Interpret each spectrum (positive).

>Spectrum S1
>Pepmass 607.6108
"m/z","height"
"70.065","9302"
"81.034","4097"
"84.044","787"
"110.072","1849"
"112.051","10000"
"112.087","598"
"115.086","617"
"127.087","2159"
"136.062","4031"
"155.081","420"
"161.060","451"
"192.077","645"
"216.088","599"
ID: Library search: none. No formula scored well. Low-mass fragments fit 136.062 C5H6N5+, 127.087 C6H11N2O+, 112.051 C4H6N3O+, 81.034 C5H5O+, 70.065 C4H8N+. Commonly read as 136.062 (protonated adenine), 70.065 (proline immonium), though other structures fit. Elutes at 174 s.

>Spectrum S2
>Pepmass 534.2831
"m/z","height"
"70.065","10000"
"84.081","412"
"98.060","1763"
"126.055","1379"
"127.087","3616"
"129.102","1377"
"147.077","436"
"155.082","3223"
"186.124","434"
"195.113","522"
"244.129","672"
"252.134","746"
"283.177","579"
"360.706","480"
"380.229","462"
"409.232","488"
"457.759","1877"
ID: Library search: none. No formula scored well. Low-mass fragments fit 155.082 C7H11N2O2+, 127.087 C6H11N2O+, 126.055 C6H8NO2+, 98.060 C5H8NO+, 70.065 C4H8N+. Commonly read as 70.065 (proline immonium), though other structures fit. Elutes at 191 s.

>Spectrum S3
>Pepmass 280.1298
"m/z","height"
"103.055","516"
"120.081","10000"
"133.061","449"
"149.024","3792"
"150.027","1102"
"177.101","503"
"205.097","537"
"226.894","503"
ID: Main product ions: 149.024 C8H5O3+, 120.081 C8H10N+. Tentatively Phe-Asn, NC(=O)CC(NC(=O)C(N)Cc1ccccc1)C(=O)O or a related isomer (C13H17N3O4, [M+H]+). Class: Carboxylic acids and derivatives. (p = 0.67). Elutes at 126 s.
Possible structures for C13H17N3O4 [M+H]+ (probability): Phe-Asn, NC(=O)CC(NC(=O)C(N)Cc1ccccc1)C(=O)O 0.67 | something else 0.33

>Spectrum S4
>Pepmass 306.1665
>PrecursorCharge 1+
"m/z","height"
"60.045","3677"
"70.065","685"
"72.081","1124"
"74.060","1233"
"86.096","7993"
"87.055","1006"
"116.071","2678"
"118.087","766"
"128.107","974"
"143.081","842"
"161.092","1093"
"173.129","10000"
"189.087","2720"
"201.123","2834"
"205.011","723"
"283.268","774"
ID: Assigned ions: 173.129 C8H17N2O2+, 86.096 C5H12N+, 60.045 C2H6NO+. Likely formula C12H23N3O6 ([M+H]+, ion C12H24N3O6+). Class: Polypeptides. (p = 0.97). Elutes at 81 s.
Possible structures for C12H23N3O6 [M+H]+ (probability): Ser-Leu-Ser, CC(C)CC(NC(=O)C(N)CO)C(=O)NC(CO)C(=O)O 0.16 | Ser-Ile-Ser, CCC(C)C(NC(=O)C(N)CO)C(=O)NC(CO)C(=O)O 0.04 | something else 0.80

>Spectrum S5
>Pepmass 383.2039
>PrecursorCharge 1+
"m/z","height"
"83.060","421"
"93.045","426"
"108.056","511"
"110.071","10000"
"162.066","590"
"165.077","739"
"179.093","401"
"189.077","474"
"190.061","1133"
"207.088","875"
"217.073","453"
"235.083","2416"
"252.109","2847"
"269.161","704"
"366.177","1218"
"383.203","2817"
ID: Main product ions: 252.109 C10H14N5O3+, 110.071 C5H8N3+. Tentatively CC(C)CC(NC(=O)C(CC(N)=O)NC(=O)C(N)Cc1cnc[nH]1)C(=O)O or a related isomer (C16H26N6O5, [M+H]+). Class: Polypeptides. (p = 0.52). Elutes at 67 s.

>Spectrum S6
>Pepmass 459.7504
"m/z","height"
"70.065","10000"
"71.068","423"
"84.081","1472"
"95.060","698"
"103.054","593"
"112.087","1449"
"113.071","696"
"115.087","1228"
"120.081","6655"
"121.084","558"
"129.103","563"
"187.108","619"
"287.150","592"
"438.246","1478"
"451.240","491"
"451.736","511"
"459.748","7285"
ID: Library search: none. No formula scored well. Low-mass fragments fit 120.081 C8H10N+, 115.087 C5H11N2O+, 112.087 C5H10N3+, 84.081 C5H10N+, 70.065 C4H8N+. Commonly read as 120.081 (phenylalanine immonium), 70.065 (proline immonium), though other structures fit. Elutes at 178 s.

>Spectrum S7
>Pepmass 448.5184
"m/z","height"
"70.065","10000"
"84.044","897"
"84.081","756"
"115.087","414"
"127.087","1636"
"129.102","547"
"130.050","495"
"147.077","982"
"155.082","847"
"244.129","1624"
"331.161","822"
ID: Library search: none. No formula scored well. Low-mass fragments fit 155.082 C7H11N2O2+, 147.077 C5H11N2O3+, 127.087 C6H11N2O+, 84.044 C4H6NO+, 70.065 C4H8N+. Commonly read as 70.065 (proline immonium), though other structures fit. Elutes at 170 s.

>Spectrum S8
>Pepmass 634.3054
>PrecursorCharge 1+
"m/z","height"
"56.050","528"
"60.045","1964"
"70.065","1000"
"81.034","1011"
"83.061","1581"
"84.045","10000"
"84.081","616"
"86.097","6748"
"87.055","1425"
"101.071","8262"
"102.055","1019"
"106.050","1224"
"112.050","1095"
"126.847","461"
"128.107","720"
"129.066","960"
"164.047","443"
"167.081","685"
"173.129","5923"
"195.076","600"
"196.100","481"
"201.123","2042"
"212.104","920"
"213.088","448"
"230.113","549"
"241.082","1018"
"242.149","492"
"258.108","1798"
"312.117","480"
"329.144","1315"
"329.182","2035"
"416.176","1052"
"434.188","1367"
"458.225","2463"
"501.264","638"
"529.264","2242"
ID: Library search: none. No formula scored well. Low-mass fragments fit 173.129 C8H17N2O2+, 101.071 C4H9N2O+, 86.097 C5H12N+, 84.045 C4H6NO+, 60.045 C2H6NO+. Commonly read as 86.097 (leucine or isoleucine immonium), 84.045 (glutamate or glutamine fragment), though other structures fit. Elutes at 178 s.

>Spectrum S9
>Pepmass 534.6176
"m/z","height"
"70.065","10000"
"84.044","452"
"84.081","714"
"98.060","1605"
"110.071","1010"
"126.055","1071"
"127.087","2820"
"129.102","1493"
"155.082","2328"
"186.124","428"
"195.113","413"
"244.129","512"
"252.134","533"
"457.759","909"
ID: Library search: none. No formula scored well. Low-mass fragments fit 155.082 C7H11N2O2+, 129.102 C6H13N2O+, 127.087 C6H11N2O+, 98.060 C5H8NO+, 70.065 C4H8N+. Commonly read as 70.065 (proline immonium), though other structures fit. Elutes at 190 s.

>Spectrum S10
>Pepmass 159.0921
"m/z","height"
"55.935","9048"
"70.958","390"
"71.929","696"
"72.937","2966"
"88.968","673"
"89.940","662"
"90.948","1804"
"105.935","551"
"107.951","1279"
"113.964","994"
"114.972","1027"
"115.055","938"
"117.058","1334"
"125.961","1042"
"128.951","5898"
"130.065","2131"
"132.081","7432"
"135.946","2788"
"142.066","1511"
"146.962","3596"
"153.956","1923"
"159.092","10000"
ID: Likely inorganic or metal-containing ion. (p = 0.80). Elutes at 181 s.

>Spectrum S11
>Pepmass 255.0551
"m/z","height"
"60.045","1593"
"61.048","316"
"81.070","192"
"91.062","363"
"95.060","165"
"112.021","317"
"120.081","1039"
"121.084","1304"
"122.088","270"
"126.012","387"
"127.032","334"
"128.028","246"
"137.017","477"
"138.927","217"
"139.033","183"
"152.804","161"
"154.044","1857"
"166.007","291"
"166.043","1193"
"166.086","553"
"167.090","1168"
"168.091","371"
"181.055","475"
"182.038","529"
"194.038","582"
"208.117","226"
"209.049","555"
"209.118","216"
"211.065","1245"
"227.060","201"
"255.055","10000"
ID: Assigned ions: 154.044 C6H8N3S+, 60.045 C2H6NO+. Ion formula probably C9H11N4O3S+. (p = 0.54). Elutes at 183 s.
Possible structures for C9H10N4O3S [M+H]+ (probability): Nc1nc(C2=CCCC2ON=CC(=O)O)ns1 0.07 | O=C(O)Cc1csc(NCCc2ncon2)n1 0.05 | CSc1nc(N)nc2c1C(=O)N(C(=O)O)CC2 0.05 | something else 0.83

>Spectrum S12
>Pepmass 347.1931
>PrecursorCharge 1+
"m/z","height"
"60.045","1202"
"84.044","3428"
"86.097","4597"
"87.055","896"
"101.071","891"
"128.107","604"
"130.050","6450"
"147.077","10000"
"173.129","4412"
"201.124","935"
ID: Peaks explained: 173.129 C8H17N2O2+, 147.077 C5H11N2O3+, 130.050 C5H8NO3+, 86.097 C5H12N+. Likely formula C14H26N4O6 ([M+H]+, ion C14H27N4O6+). Class: Polypeptides. (p = 0.97). Elutes at 84 s.
Possible structures for C14H26N4O6 [M+H]+ (probability): Leu-Ser-Gln, CC(C)CC(N)C(=O)NC(CO)C(=O)NC(CCC(N)=O)C(=O)O 0.08 | Ser-Leu-Gln, CC(C)CC(NC(=O)C(N)CO)C(=O)NC(CCC(N)=O)C(=O)O 0.06 | something else 0.86

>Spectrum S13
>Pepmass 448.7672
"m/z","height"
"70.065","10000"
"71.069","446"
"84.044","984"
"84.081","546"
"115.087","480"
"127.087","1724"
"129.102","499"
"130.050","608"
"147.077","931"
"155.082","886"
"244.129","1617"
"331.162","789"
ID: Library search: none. No formula scored well. Low-mass fragments fit 155.082 C7H11N2O2+, 147.077 C5H11N2O3+, 127.087 C6H11N2O+, 84.044 C4H6NO+, 70.065 C4H8N+. Commonly read as 70.065 (proline immonium), though other structures fit. Elutes at 170 s.

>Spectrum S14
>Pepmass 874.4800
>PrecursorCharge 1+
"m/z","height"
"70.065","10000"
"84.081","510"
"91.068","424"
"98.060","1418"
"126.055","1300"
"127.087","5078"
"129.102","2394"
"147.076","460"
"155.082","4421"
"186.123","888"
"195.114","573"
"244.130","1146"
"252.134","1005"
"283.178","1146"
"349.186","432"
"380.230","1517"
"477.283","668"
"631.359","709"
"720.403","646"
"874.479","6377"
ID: Main product ions: 155.082 C7H11N2O2+, 129.102 C6H13N2O+, 127.087 C6H11N2O+, 126.055 C6H8NO2+, 98.060 C5H8NO+, 70.065 C4H8N+. Likely formula C40H63N11O11 ([M+H]+, ion C40H64N11O11+). Class: Polypeptides. (p = 0.85). Elutes at 180 s.
Possible structures for C40H63N11O11 [M+H]+ (probability): NCCCCC(NC(=O)CNC(=O)C1CCCN1C(=O)C1CCCN1C(=O)C1CCCN1C(=O)C1CCCN1C(=O)CN)C(=O)N1CCCC1C(=O)NC(CCC(N)=O)C(=O)O (in silico) 0.14 | something else 0.86

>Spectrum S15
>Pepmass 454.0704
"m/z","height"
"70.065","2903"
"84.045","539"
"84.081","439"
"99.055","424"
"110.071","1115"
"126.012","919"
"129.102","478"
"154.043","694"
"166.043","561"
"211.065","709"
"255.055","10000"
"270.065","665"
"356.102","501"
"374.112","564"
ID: Peaks explained: 110.071 C5H8N3+, 70.065 C4H8N+. Ion formula probably C13H20N5O9S2+. (p = 0.61). Elutes at 184 s.
Possible structures for C13H19N5O9S2 [M+H]+ (probability): SQ 26, CC(NS(=O)(=O)O)C(NC(=O)C(=NOC(C)(C)C(=O)O)c1csc(N)n1)C(=O)O 0.49 | something else 0.51

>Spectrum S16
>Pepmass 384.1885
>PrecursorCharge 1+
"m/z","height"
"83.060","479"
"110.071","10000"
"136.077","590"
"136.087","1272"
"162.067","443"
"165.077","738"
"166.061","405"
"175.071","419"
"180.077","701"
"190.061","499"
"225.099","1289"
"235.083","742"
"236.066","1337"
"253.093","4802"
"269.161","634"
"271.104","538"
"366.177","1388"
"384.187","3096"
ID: Assigned ions: 253.093 C10H13N4O4+, 110.071 C5H8N3+. Tentatively CC(C)CC(NC(=O)C(Cc1cnc[nH]1)NC(=O)C(N)CC(=O)O)C(=O)O or a related isomer (C16H25N5O6, [M+H]+). (p = 0.50). Elutes at 84 s.

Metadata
Organism or sample type: Homo sapiens
Instrument: Q Exactive
Treatment: before Trikafta
Clinical group: cystic fibrosis
Project: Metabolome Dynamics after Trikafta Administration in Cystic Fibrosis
Tags: Cystic fibrosis, TRIKAFTA
